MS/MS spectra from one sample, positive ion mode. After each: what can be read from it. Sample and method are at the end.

{"title": "F1", "pepmass": 276.1342, "masses": [79.022,84.045,91.054,103.055,120.081,130.066,197.128,231.112,259.107], "heights": [63,179,69,87,1000,47,254,338,147], "annotation": ["","C4H6NO+","C7H7+","C8H7+","C8H10N+","C9H8N+","","C13H15N2O2+ (loss of CH3NO)",""]}
-> [M+H]+ of C14H17N3O3; a weak lead is Cyclo(S-Phe-S-Gln), NC(=O)CCC1NC(=O)C(Cc2ccccc2)NC1=O or something close to it. Retention time: 3.0 min.
Candidates for C14H17N3O3 [M+H]+, with the chance of each: Cyclo(S-Phe-S-Gln), NC(=O)CCC1NC(=O)C(Cc2ccccc2)NC1=O: 0.59; something else: 0.41

{"title": "F2", "pepmass": 295.1654, "masses": [91.054,120.081,146.083,159.092,161.108,162.111,231.113,232.118,295.165], "heights": [82,97,20,16,340,23,334,35,1000], "annotation": ["C7H7+","C8H10N+","","C10H11N2+","C10H13N2+","","C13H15N2O2+ (loss of C2H8O2)","","C15H23N2O4+ (precursor)"]}
-> [M+H]+ of C15H22N2O4; probably H-Tyr-Leu-OH, CC(C)CC(NC(=O)C(N)Cc1ccc(O)cc1)C(=O)O or a near isomer. A better scan would help confirm this. Retention time: 3.2 min.
Candidates for C15H22N2O4 [M+H]+, with the chance of each: H-Tyr-Leu-OH, CC(C)CC(NC(=O)C(N)Cc1ccc(O)cc1)C(=O)O: 0.29; H-Tyr-Ile-OH, CCC(C)C(NC(=O)C(N)Cc1ccc(O)cc1)C(=O)O: 0.07; something else: 0.64

{"title": "F3", "pepmass": 254.1609, "masses": [70.066,98.060,125.071,194.129,195.112,196.116,254.161], "heights": [66,75,104,57,1000,83,497], "annotation": ["C4H8N+","C5H8NO+","C6H9N2O+","C10H16N3O+ (loss of CH4N2O)","C10H15N2O2+ (loss of CH5N3)","","C11H20N5O2+ (precursor)"]}
-> [M+H]+ of C11H19N5O2; a weak lead is Verpacamide A, NC(N)=NCCCC1NC(=O)C2CCCN2C1=O or something close to it. Retention time: 0.8 min.
Candidates for C11H19N5O2 [M+H]+, with the chance of each: Verpacamide A, NC(N)=NCCCC1NC(=O)C2CCCN2C1=O: 0.59; something else: 0.41

{"title": "F4", "pepmass": 339.1370, "masses": [70.066,107.049,136.076,154.074,261.124,262.128], "heights": [42,320,123,55,1000,69], "annotation": ["C4H8N+","C7H7O+","C8H10NO+","","C14H17N2O3+ (loss of C2H6OS)",""]}
-> Tentative composition C16H23N2O4S+. Retention time: 2.6 min.

{"title": "F5", "pepmass": 356.1463, "masses": [70.065,84.045,102.053,116.071,117.076,195.076,213.088,241.082], "heights": [52,182,61,1000,68,119,60,55], "annotation": ["C4H8N+","C4H6NO+","","C5H10NO2+","","C9H11N2O3+","C9H13N2O4+","C10H13N2O5+"]}
-> C15H22N3O7+; most likely C15H21N3O7 as [M+H]+. No structure assigned. Retention time: 1.6 min.
Candidates, with the chance of each: Glu-Glu-Pro, NC(CCC(=O)O)C(=O)NC(CCC(=O)O)C(=O)N1CCCC1C(=O)O as [M+H-H2O]+: 0.18; O=C(O)CCC(NC(=O)C1CCC(=O)N1)C(=O)N1CCCC1C(=O)O as [M+H]+ (in silico): 0.13; something else: 0.69

{"title": "F6", "pepmass": 281.1491, "masses": [132.068,147.092,148.094,281.150], "heights": [56,469,32,1000], "annotation": ["C8H8N2+•","C9H11N2+","","C14H21N2O4+ (precursor)"]}
-> Tentative composition C14H21N2O4+. Retention time: 3.0 min.

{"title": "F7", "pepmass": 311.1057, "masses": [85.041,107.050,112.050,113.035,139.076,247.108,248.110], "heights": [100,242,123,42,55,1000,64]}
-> Ranked ion formulas (unconfirmed): C14H19N2O4S+ 0.51. Top candidate: [M+H]+ of C14H18N2O4S. Under C14H19N2O4S+: peaks explained: 247.108 C13H15N2O3+, 139.076 C8H11O2+, 113.035 C4H5N2O2+, 107.050 C7H7O+, 85.041 C3H5N2O+. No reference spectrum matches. Retention time: 1.1 min.

{"title": "F8", "pepmass": 296.1246, "masses": [95.023,112.051,127.078,134.060,296.125], "heights": [107,1000,63,40,250], "annotation": ["C4H3N2O+","C4H6N3O+","","C8H8NO+","C13H18N3O5+ (precursor)"]}
-> C13H18N3O5+; most likely C13H17N3O5 as [M+H]+. No structure assigned. Retention time: 1.7 min.

{"title": "F9", "pepmass": 259.1080, "masses": [84.045,103.054,107.051,120.081,153.066], "heights": [222,171,83,1000,49], "annotation": ["C4H6NO+","C8H7+","","C8H10N+","C7H9N2O2+"]}
-> Tentative composition C14H15N2O3+. Retention time: 2.5 min.

{"title": "F10", "pepmass": 298.0970, "masses": [120.045,132.045,136.062,144.045,162.055,170.060,198.055,215.082,216.065,246.077,263.102], "heights": [70,41,1000,43,43,47,375,320,81,43,136], "annotation": ["C7H6NO+","C8H6NO+","C5H6N5+","C9H6NO+","C9H8NO2+","C3H12N3O3S+","","","","","C11H13N5O3+•"]}
-> [M+H]+ of C11H15N5O3S; a weak lead is 5'-methylthioadenosine, CSCC1OC(n2cnc3c(N)ncnc32)C(O)C1O or something close to it. Retention time: 2.1 min.
Candidates for C11H15N5O3S [M+H]+, with the chance of each: 5'-methylthioadenosine, CSCC1OC(n2cnc3c(N)ncnc32)C(O)C1O: 0.15; something else: 0.85

{"title": "F11", "pepmass": 223.1075, "masses": [74.060,80.050,93.056,94.064,122.059,150.055,151.059,191.082,223.108], "heights": [72,68,47,171,125,1000,51,59,181], "annotation": ["C3H8NO+","C5H6N+","","C6H8N+","C7H8NO+","C8H8NO2+ (loss of C3H7NO)","","C10H11N2O2+ (loss of CH4O)","C11H15N2O3+ (precursor)"]}
-> C11H15N2O3+; most likely C11H14N2O3 as [M+H]+. No structure assigned. Retention time: 1.0 min.

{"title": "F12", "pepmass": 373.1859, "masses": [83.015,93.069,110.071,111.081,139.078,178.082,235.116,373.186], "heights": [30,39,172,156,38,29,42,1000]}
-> By mass alone: 111.081 C7H11O+, 110.071 C5H8N3+, 93.069 C7H9+. Often a marker: 110.071 (histidine immonium); isomers are possible. No formula scored well. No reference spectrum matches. Retention time: 2.6 min.

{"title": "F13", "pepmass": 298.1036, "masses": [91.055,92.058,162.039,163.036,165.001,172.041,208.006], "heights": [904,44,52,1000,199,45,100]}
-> By mass alone: 91.055 C7H7+. Often a marker: 91.055 (benzyl or tropylium); isomers are possible. Ranked ion formulas (unconfirmed): C12H16N3O6+ 0.49. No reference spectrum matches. Retention time: 3.3 min.

{"title": "F14", "pepmass": 201.1029, "masses": [103.054,115.056,130.065,142.066,143.073,153.102,154.106,155.119,158.084,159.091,201.101], "heights": [45,52,1000,119,102,56,68,73,76,184,906], "annotation": ["C8H7+ (loss of C4H6N2O)","","C9H8N+ (loss of C3H5NO)","C10H8N+ (loss of C2H5NO)","C10H9N+•","","","","","","C12H13N2O+ (precursor)"]}
-> Tentatively N-(quinolin-4-ylmethyl)acetamide, CC(=O)NCc1ccnc2ccccc12 (C12H12N2O, [M+H]+). Class: Quinolines and derivatives. Retention time: 0.9 min.
Candidates for C12H12N2O [M+H]+, with the chance of each: N-(quinolin-4-ylmethyl)acetamide, CC(=O)NCc1ccnc2ccccc12: 0.68; something else: 0.32

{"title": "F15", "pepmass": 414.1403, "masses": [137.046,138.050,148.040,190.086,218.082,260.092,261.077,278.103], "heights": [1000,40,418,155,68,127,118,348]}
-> Reads as metal adduct ion. Retention time: 3.3 min.

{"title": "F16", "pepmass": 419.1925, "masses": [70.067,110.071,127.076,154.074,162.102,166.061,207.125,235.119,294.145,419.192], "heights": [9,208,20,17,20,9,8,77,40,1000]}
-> Ranked ion formulas (unconfirmed): C20H27N4O6+ 0.50. Top candidate: [M+H]+ of C20H26N4O6. Under C20H27N4O6+: fragment formulas: 294.145 C14H20N3O4+, 235.119 C11H15N4O2+, 207.125 C10H15N4O+, 166.061 C7H8N3O2+, 162.102 C9H12N3+, 127.076 C7H11O2+, 110.071 C5H8N3+. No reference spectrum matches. Retention time: 2.8 min.

{"title": "F17", "pepmass": 327.1349, "masses": [91.054,107.049,114.042,119.049,136.075,137.079,221.093,299.141,327.134], "heights": [63,801,101,54,1000,53,146,110,144], "annotation": ["C7H7+","C7H7O+","","C8H7O+","C8H10NO+","","C11H13N2O3+","","C18H19N2O4+ (precursor)"]}
-> [M+H]+ of C18H18N2O4; probably O=C1NC(Cc2ccc(O)cc2)C(=O)NC1Cc1ccc(O)cc1 or a near isomer. Retention time: 2.9 min.
Candidates for C18H18N2O4 [M+H]+, with the chance of each: O=C1NC(Cc2ccc(O)cc2)C(=O)NC1Cc1ccc(O)cc1: 0.78; something else: 0.22

{"title": "F18", "pepmass": 242.1498, "masses": [84.045,86.097,87.101,113.071,129.068,141.066,197.129,198.132,225.123], "heights": [629,1000,45,62,79,53,992,57,291], "annotation": ["C4H6NO+","C5H12N+","","C5H9N2O+","","C6H9N2O2+","C10H17N2O2+ (loss of CH3NO)","","C11H17N2O3+ (loss of NH3)"]}
-> [M+H]+ of C11H19N3O3; a weak lead is CC(C)CC1NC(=O)C(CCC(N)=O)NC1=O or something close to it. Class: Carboxylic acids and derivatives. Retention time: 2.4 min.
Candidates for C11H19N3O3 [M+H]+, with the chance of each: CC(C)CC1NC(=O)C(CCC(N)=O)NC1=O: 0.63; 3-(5-butan-2-yl-3,6-dioxopiperazin-2-yl)propanamide, CCC(C)C1NC(=O)C(CCC(N)=O)NC1=O (in silico): 0.03; something else: 0.34

{"title": "F19", "pepmass": 205.0978, "masses": [91.054,103.055,105.045,114.043,120.081,123.992,131.050,132.081,162.055], "heights": [246,210,43,73,1000,43,52,162,44], "annotation": ["C7H7+","C8H7+","C6H5N2+","","C8H10N+ (loss of C3H3NO2)","","C9H7O+ (loss of C2H6N2O)","C9H10N+ (loss of C2H3NO2)","C9H8NO2+ (loss of C2H5N)"]}
-> [M+H]+ of C11H12N2O2; a weak lead is O=C1CNC(=O)C(Cc2ccccc2)N1 or something close to it. Retention time: 2.9 min.
Candidates for C11H12N2O2 [M+H]+, with the chance of each: O=C1CNC(=O)C(Cc2ccccc2)N1: 0.56; something else: 0.44

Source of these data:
Organism: Streptomyces sp. BRA-346
Acquired on: ESI-qQTOF Impact II
Extract: ethyl acetate crude extract
Medium: TSBY
Method: positive mode UPLC-MS/MS
Project: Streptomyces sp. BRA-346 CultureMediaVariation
